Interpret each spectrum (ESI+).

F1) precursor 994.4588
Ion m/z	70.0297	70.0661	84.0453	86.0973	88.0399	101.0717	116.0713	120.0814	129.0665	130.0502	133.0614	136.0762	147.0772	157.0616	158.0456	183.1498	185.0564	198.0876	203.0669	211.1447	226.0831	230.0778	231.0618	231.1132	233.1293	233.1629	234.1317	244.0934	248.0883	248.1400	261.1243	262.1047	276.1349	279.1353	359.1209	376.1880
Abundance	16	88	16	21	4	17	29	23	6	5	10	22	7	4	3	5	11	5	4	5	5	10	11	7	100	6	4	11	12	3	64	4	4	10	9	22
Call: By mass alone: 147.0772 C5H11N2O3+, 136.0762 C8H10NO+, 130.0502 C5H8NO3+, 129.0665 C5H9N2O2+, 120.0814 C8H10N+, 116.0713 C5H10NO2+, 101.0717 C4H9N2O+, 86.0973 C5H12N+, 84.0453 C4H6NO+. Often a marker: 136.0762 (tyrosine immonium), 120.0814 (phenylalanine immonium), 84.0453 (glutamate or glutamine fragment); isomers are possible. Retention time: 377 s.

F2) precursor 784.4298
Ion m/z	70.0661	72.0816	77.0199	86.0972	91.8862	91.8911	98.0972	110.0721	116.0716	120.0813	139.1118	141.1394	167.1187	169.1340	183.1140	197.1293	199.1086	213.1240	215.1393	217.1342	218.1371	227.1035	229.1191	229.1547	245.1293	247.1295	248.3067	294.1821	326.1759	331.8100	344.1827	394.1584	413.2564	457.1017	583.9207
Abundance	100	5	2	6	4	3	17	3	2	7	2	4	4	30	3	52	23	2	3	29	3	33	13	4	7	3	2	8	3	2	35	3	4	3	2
annotation	C4H8N+	C4H10N+	-	C5H12N+	-	-	C6H12N+	-	-	C8H10N+	-	-	C9H15N2O+	C9H17N2O+	-	C10H17N2O2+	C9H15N2O3+	-	-	C13H17N2O+	-	C10H15N2O4+	C10H17N2O4+	-	C14H17N2O2+	-	-	C15H24N3O3+	-	-	C15H26N3O6+	-	-	-	-
Call: Ion formula probably C39H58N7O10+. Retention time: 378 s.

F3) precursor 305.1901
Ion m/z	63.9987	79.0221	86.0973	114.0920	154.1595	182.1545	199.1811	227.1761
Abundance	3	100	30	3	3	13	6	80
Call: Candidate ion formulas, none certain: C14H29N2O3S+ (score 0.51, explains 92%). If right, neutral C14H28N2O3S, [M+H]+. Under C14H29N2O3S+: fragments: 227.1761 C12H23N2O2+, 199.1811 C11H23N2O+, 182.1545 C11H20NO+, 86.0973 C5H12N+, 79.0221 C2H7OS+. Retention time: 378 s.

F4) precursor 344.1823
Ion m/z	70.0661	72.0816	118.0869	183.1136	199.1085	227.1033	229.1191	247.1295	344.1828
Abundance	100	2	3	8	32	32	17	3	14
annotation	C4H8N+	-	-	C9H15N2O2+	C9H15N2O3+	C10H15N2O4+	C10H17N2O4+	-	precursor
Call: Tentatively Pro-Glu-Val, CC(C)C(NC(=O)C(CCC(=O)O)NC(=O)C1CCCN1)C(=O)O or a related isomer (C15H25N3O6, [M+H]+). Class: Carboxylic acids and derivatives. Retention time: 379 s.
Possible structures for C15H25N3O6 [M+H]+ (probability): Pro-Glu-Val, CC(C)C(NC(=O)C(CCC(=O)O)NC(=O)C1CCCN1)C(=O)O: 67%; none of these: 33%

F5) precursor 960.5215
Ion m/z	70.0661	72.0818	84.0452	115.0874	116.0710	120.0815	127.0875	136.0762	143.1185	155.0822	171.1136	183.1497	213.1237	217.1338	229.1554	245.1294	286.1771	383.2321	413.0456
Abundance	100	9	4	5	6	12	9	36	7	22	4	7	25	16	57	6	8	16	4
annotation	C4H8N+	C4H10N+	-	C5H11N2O+	C5H10NO2+	C8H10N+	C6H11N2O+	C8H10NO+	C7H15N2O+	C7H11N2O2+	-	C10H19N2O+	C10H17N2O3+	C13H17N2O+	C11H21N2O3+	C14H17N2O2+	C13H24N3O4+	-	-
Call: Ion formula probably C49H70N9O11+. Retention time: 379 s.

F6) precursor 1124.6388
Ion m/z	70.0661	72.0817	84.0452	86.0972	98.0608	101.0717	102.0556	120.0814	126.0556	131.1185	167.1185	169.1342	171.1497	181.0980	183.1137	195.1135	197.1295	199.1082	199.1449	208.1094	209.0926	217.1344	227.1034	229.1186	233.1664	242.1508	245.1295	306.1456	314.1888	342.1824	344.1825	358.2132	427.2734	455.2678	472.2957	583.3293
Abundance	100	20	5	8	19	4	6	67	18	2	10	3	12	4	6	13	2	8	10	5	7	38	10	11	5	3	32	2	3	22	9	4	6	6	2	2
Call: By mass alone: 171.1497 C9H19N2O+, 167.1185 C9H15N2O+, 126.0556 C6H8NO2+, 120.0814 C8H10N+, 102.0556 C4H8NO2+, 98.0608 C5H8NO+, 86.0972 C5H12N+, 84.0452 C4H6NO+, 72.0817 C4H10N+. Often a marker: 120.0814 (phenylalanine immonium); isomers are possible. Retention time: 379 s.

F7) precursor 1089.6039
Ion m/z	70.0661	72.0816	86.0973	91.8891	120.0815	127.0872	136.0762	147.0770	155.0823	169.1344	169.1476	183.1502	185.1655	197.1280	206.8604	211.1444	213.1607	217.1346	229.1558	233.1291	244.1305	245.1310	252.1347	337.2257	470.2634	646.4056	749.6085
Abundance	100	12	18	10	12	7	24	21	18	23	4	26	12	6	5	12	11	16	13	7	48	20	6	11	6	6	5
annotation	C4H8N+	C4H10N+	C5H12N+	-	C8H10N+	C6H11N2O+	C8H10NO+	C5H11N2O3+	C7H11N2O2+	C9H17N2O+	-	C10H19N2O+	C10H21N2O+	-	-	C11H19N2O2+	C11H21N2O2+	C13H17N2O+	C11H21N2O3+	C13H17N2O2+	C10H18N3O4+	-	C12H18N3O3+	C17H29N4O3+	-	-	-
Call: Tentatively CCC(C)C(NC(=O)C1CCCN1C(=O)CNC(=O)C1CCCN1C(=O)C(Cc1ccccc1)NC(=O)C1CCCN1C(=O)C(Cc1ccc(O)cc1)NC(=O)C(NC(=O)C(CC(C)C)NC(=O)C(N)CO)C(C)C)C(=O)O or a related isomer (C55H80N10O13, [M+H]+). Retention time: 382 s.

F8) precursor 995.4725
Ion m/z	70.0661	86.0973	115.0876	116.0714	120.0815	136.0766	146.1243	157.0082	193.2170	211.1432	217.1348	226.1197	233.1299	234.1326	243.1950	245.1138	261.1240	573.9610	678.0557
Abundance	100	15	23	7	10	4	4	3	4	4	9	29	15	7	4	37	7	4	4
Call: By mass alone: 120.0815 C8H10N+, 116.0714 C5H10NO2+, 115.0876 C5H11N2O+, 86.0973 C5H12N+. Often a marker: 86.0973 (leucine or isoleucine immonium); isomers are possible. Retention time: 383 s.

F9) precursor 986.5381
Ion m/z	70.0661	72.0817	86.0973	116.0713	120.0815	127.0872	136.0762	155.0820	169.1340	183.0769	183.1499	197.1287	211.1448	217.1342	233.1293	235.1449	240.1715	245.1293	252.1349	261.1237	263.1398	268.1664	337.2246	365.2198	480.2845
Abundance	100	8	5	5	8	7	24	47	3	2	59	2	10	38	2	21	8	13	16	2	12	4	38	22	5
annotation	C4H8N+	C4H10N+	C5H12N+	C5H10NO2+	C8H10N+	C6H11N2O+	C8H10NO+	C7H11N2O2+	-	-	C10H19N2O+	-	C11H19N2O2+	C13H17N2O+	-	C13H19N2O2+	C12H22N3O2+	C14H17N2O2+	C12H18N3O3+	-	C14H19N2O3+	C13H22N3O3+	-	-	-
Call: Tentatively CCC(C)C(NC(=O)C1CCCN1C(=O)CNC(=O)C1CCCN1C(=O)C(Cc1ccccc1)NC(=O)C1CCCN1C(=O)C(Cc1ccc(O)cc1)NC(=O)C(N)C(C)C)C(=O)N1CCCC1C(=O)O or a related isomer (C51H71N9O11, [M+H]+). Retention time: 383 s.
Possible structures for C51H71N9O11 [M+H]+ (probability): CCC(C)C(NC(=O)C1CCCN1C(=O)CNC(=O)C1CCCN1C(=O)C(Cc1ccccc1)NC(=O)C1CCCN1C(=O)C(Cc1ccc(O)cc1)NC(=O)C(N)C(C)C)C(=O)N1CCCC1C(=O)O: 35%; none of these: 65%

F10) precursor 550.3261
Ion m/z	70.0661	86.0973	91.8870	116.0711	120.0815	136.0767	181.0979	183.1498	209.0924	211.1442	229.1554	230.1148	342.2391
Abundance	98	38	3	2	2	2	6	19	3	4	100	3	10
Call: By mass alone: 86.0973 C5H12N+, 70.0661 C4H8N+. Often a marker: 86.0973 (leucine or isoleucine immonium), 70.0661 (proline immonium); isomers are possible. Retention time: 385 s.

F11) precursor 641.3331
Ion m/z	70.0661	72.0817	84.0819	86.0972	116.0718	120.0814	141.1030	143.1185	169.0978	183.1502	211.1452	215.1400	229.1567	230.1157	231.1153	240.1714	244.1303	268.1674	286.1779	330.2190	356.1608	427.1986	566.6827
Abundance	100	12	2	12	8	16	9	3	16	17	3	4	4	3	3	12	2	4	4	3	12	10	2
annotation	C4H8N+	C4H10N+	-	C5H12N+	C5H10NO2+	C8H10N+	C7H13N2O+	-	C8H13N2O2+	C10H19N2O+	-	C10H19N2O3+	-	-	-	C12H22N3O2+	-	-	C13H24N3O4+	-	-	C22H27N4O5+	-
Call: Ion formula probably C32H45N6O8+. Retention time: 387 s.

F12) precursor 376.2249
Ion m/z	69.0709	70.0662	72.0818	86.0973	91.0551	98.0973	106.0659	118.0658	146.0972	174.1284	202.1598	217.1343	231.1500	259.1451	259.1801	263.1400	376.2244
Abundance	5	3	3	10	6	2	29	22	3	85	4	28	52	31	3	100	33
annotation	C5H9+	-	-	C5H12N+	C7H7+	-	C7H8N+	C8H8N+	-	C12H16N+	C14H20N+	C13H17N2O+	C14H19N2O+	C15H19N2O2+	-	C14H19N2O3+	precursor
Call: Ion formula probably C20H30N3O4+. Retention time: 388 s.

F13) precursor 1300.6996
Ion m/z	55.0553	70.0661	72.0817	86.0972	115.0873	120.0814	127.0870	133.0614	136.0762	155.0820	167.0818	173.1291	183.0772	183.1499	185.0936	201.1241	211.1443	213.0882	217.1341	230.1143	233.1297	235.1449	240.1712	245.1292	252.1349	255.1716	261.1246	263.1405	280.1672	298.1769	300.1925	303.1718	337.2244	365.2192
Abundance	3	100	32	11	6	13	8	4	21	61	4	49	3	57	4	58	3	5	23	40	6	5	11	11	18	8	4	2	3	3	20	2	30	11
annotation	-	C4H8N+	C4H10N+	C5H12N+	C5H11N2O+	C8H10N+	C6H11N2O+	-	C8H10NO+	C7H11N2O2+	-	C8H17N2O2+	-	C10H19N2O+	-	C9H17N2O3+	-	C9H13N2O4+	C13H17N2O+	C9H16N3O4+	C13H17N2O2+	C13H19N2O2+	C12H22N3O2+	C14H17N2O2+	C12H18N3O3+	C13H23N2O3+	C14H17N2O3+	-	-	-	C14H26N3O4+	-	-	-
Call: Ion formula probably C64H94N13O16+. Retention time: 390 s.

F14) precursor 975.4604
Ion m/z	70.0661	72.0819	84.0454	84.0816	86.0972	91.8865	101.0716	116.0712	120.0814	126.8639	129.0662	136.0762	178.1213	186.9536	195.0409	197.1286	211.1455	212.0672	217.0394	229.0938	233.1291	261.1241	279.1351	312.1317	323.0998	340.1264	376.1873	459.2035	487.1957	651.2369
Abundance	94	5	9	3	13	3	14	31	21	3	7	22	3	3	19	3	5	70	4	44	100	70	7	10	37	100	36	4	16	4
annotation	C4H8N+	C4H10N+	C4H6NO+	-	C5H12N+	-	C4H9N2O+	C5H10NO2+	C8H10N+	-	C5H9N2O2+	C8H10NO+	-	-	C8H7N2O4+	-	C11H19N2O2+	C8H10N3O4+	-	C8H13N4O4+	C13H17N2O2+	C14H17N2O3+	C14H19N2O4+	C12H18N5O5+	-	-	-	-	-	C37H35N2O9+
Call: C47H63N10O13+; most likely C47H62N10O13 as [M+H]+. No structure assigned. Retention time: 391 s.

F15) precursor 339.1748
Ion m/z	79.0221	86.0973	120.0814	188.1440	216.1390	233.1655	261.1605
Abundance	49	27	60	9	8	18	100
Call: Candidate ion formulas, none certain: C17H27N2O3S+ (score 0.85, explains 98%). If right, neutral C17H26N2O3S, [M+H]+. Under C17H27N2O3S+: fragment formulas: 261.1605 C15H21N2O2+, 233.1655 C14H21N2O+, 216.1390 C14H18NO+, 188.1440 C13H18N+, 120.0814 C8H10N+, 86.0973 C5H12N+, 79.0221 C2H7OS+. Retention time: 392 s.

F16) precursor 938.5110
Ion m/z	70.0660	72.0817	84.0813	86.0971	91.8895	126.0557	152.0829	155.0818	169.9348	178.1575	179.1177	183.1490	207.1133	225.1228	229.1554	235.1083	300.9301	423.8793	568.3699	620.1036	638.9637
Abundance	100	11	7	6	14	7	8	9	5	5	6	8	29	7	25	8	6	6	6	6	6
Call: By mass alone: 152.0829 C7H10N3O+, 126.0557 C6H8NO2+, 86.0971 C5H12N+, 84.0813 C5H10N+, 70.0660 C4H8N+. Often a marker: 70.0660 (proline immonium); isomers are possible. Retention time: 393 s.

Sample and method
MS platform: Q Exactive
Study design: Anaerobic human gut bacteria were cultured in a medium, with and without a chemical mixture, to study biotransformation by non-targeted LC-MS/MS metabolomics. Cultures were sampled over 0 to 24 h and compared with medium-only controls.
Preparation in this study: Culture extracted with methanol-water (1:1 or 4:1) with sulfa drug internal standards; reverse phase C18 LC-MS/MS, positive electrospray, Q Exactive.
Extract: methanol-water 1:1
Treatment: chemical mixture added
Run type: medium control
Time: 6 h
Method: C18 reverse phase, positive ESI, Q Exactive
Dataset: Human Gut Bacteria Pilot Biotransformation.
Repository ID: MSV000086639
